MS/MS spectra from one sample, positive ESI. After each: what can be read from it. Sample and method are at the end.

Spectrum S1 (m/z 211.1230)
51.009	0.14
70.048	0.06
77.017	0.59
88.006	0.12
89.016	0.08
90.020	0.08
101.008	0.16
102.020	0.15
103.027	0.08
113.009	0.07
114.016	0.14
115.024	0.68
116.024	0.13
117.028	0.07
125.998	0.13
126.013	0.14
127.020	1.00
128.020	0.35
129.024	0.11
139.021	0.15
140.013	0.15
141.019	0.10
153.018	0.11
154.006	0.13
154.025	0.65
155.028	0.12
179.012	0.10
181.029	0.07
The ion is C14H15N2+. This scan alone may not settle the call. Some main peaks are unassigned, so the spectrum may be mixed. RT = 80 s

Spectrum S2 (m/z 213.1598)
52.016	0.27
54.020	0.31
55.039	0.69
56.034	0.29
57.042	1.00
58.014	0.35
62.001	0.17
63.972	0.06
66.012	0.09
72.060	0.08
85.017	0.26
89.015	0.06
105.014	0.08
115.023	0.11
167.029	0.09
Tentative composition C11H21N2O2+. This scan alone may not settle the call. Some main peaks are unassigned, so the spectrum may be mixed. RT = 77 s

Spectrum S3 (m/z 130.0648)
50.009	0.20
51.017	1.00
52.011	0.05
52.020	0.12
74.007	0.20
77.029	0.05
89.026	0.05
Tentative composition C9H8N+. Some main peaks are unassigned, so the spectrum may be mixed. RT = 73 s

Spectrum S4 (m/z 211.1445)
51.022	0.04 (C4H3+)
51.938	0.11
53.038	0.08 (C4H5+)
55.037	0.05
57.019	0.06
61.007	0.08
65.038	0.09 (C5H5+)
68.049	0.14 (C4H6N+)
70.065	1.00 (C4H8N+)
71.069	0.11
74.017	0.05
77.040	0.04
89.034	0.05 (C2H5N2O2+)
104.057	0.07
Tentatively Cyclo(proline-leucine), CC(C)CC1NC(=O)C2CCCN2C1=O or a related isomer (C11H18N2O2, [M+H]+). Likely class: Carboxylic acids and derivatives. RT = 74 s.
Candidates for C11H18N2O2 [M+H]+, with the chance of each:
- 0.50 Cyclo(proline-leucine), CC(C)CC1NC(=O)C2CCCN2C1=O
- 0.50 other

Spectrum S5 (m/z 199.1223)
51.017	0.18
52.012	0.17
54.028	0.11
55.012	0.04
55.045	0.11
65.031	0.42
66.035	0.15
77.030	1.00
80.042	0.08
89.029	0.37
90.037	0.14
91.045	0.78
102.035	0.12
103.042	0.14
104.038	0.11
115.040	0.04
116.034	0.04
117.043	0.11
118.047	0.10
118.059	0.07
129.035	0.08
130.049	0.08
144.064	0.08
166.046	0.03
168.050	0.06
The ion is C13H15N2+. This scan alone may not settle the call. Some main peaks are unassigned, so the spectrum may be mixed. RT = 71 s

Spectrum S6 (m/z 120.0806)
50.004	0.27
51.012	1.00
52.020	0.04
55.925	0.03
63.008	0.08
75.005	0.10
The ion is C8H10N+. This scan alone may not settle the call. Some main peaks are unassigned, so the spectrum may be mixed. RT = 81 s

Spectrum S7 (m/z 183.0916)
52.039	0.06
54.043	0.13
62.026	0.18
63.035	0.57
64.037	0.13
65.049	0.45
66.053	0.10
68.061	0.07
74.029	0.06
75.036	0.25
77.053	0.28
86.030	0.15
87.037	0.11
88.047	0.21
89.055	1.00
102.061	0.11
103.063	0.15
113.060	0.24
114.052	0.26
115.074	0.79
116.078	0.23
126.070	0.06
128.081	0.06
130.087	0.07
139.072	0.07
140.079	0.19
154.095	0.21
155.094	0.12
Tentative composition C12H11N2+. This scan alone may not settle the call. Some main peaks are unassigned, so the spectrum may be mixed. RT = 69 s

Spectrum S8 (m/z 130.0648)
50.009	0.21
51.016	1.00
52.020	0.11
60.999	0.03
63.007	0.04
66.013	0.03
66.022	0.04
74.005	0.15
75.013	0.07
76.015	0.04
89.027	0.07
Tentative composition C9H8N+. Some main peaks are unassigned, so the spectrum may be mixed. RT = 83 s

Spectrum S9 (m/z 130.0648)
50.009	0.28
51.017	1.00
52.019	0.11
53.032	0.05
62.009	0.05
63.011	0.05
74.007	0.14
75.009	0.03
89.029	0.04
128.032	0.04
Tentative composition C9H8N+. Some main peaks are unassigned, so the spectrum may be mixed. RT = 71 s

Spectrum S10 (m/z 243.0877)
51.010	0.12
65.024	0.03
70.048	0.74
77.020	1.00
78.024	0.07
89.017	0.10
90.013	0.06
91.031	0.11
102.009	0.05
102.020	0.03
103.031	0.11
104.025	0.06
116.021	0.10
The ion is C12H11N4O2+. This scan alone may not settle the call. Some main peaks are unassigned, so the spectrum may be mixed. RT = 77 s

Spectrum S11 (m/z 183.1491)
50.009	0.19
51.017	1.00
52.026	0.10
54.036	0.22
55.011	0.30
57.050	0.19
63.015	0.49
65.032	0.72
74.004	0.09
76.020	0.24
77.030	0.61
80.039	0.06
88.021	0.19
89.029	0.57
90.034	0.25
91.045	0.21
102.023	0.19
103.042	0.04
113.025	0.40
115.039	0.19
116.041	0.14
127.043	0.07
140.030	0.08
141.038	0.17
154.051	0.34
Tentative composition C10H19N2O+. This scan alone may not settle the call. Some main peaks are unassigned, so the spectrum may be mixed. RT = 70 s

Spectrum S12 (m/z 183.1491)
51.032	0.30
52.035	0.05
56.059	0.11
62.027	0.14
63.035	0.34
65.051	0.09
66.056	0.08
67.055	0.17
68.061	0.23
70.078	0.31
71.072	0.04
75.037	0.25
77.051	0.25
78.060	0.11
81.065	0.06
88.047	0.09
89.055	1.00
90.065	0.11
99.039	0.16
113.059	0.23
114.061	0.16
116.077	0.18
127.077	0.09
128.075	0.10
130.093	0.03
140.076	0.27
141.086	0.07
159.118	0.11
Tentative composition C10H19N2O+. This scan alone may not settle the call. Some main peaks are unassigned, so the spectrum may be mixed. RT = 69 s

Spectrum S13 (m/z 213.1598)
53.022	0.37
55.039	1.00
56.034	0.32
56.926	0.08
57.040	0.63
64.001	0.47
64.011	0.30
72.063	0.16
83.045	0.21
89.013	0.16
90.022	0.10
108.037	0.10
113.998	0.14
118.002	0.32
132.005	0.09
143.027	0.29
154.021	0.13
Tentative composition C11H21N2O2+. This scan alone may not settle the call. Some main peaks are unassigned, so the spectrum may be mixed. RT = 77 s

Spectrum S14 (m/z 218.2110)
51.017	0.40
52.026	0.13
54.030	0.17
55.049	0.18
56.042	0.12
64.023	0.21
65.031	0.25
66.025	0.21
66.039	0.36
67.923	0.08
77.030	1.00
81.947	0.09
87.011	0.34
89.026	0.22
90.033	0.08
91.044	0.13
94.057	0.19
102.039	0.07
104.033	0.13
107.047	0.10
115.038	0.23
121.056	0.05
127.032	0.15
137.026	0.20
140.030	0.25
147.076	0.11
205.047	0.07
Tentative composition C12H28NO2+. This scan alone may not settle the call. Some main peaks are unassigned, so the spectrum may be mixed. RT = 82 s

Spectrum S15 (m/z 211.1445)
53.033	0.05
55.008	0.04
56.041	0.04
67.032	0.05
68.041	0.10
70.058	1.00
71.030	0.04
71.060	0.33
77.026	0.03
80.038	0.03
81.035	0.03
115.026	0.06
Tentative composition C11H19N2O2+. This scan alone may not settle the call. Some main peaks are unassigned, so the spectrum may be mixed. RT = 73 s

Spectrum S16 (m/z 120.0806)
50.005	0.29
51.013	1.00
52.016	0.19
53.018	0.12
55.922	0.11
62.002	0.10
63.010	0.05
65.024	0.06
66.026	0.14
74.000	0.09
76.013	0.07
The ion is C8H10N+. This scan alone may not settle the call. Some main peaks are unassigned, so the spectrum may be mixed. RT = 80 s

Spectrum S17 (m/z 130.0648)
50.002	0.31 (C3N+ (C6H8 lost))
51.009	1.00
61.998	0.13
63.005	0.04
73.995	0.07
74.998	0.05
77.018	0.05
Likely Quinoline, c1ccc2ncccc2c1 (C9H7N, [M+H]+). RT = 75 s.
Candidates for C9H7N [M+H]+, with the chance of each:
- 0.74 Quinoline, c1ccc2ncccc2c1
- 0.06 Isoquinoline, c1ccc2cnccc2c1
- 0.20 other

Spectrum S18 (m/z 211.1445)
51.022	0.07 (C4H3+)
54.035	0.18 (C3H4N+)
55.053	0.07 (C4H7+)
57.056	0.19
60.986	0.07
63.022	0.08 (C5H3+)
64.016	0.13 (C4H2N+)
65.039	0.45 (C5H5+)
65.962	0.18
68.050	0.26 (C4H6N+)
70.064	1.00 (C4H8N+)
71.070	0.15
76.016	0.15
77.035	0.11
78.046	0.11
91.052	0.13
94.066	0.06 (C6H8N+)
102.043	0.07
113.039	0.09 (C9H5+ (C2H14N2O2 lost))
115.054	0.45 (C9H7+ (C2H12N2O2 lost))
123.066	0.10
128.066	0.07
130.066	0.13 (C9H8N+ (C2H11NO2 lost))
139.053	0.27
140.051	0.08
166.083	0.10
Likely formula C11H18N2O2 ([M+H]+, ion C11H19N2O2+). This scan alone may not settle the call. RT = 75 s

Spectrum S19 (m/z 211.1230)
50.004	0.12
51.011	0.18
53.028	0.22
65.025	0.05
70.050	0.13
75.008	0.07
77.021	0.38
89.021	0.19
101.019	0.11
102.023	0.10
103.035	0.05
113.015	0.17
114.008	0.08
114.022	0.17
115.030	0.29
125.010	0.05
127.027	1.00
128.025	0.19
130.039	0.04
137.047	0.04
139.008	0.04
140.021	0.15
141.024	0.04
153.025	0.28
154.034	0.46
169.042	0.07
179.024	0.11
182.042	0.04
The ion is C14H15N2+. This scan alone may not settle the call. Some main peaks are unassigned, so the spectrum may be mixed. RT = 80 s

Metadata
Species: Antarctic bacteria
MS platform: Agilent QTOF
Preparation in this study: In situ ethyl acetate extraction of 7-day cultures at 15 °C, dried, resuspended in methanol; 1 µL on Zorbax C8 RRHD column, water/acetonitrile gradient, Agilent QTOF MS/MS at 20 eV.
Treatment: lipopolysaccharide (LPS)
Medium: M2
Data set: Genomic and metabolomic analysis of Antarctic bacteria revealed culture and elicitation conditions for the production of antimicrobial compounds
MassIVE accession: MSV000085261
